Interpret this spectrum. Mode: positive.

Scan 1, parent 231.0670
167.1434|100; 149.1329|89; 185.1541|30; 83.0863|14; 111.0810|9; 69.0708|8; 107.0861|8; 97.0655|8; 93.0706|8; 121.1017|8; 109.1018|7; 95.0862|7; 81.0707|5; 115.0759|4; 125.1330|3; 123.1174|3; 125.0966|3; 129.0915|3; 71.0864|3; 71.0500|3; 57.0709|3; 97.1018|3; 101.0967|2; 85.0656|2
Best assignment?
Small ions: 93.0706 C7H9+. Formula: undetermined. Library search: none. Retention 15.0 min.

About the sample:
Sample origin: Mus musculus
Mass spectrometer: Q-Exactive
Study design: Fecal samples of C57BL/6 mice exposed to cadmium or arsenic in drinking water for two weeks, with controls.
Run details: time: 2 weeks exposure; strain: C57BL/6; material: feces; medium: drinking water; method: nanoLC Q-Exactive positive DDA
Study: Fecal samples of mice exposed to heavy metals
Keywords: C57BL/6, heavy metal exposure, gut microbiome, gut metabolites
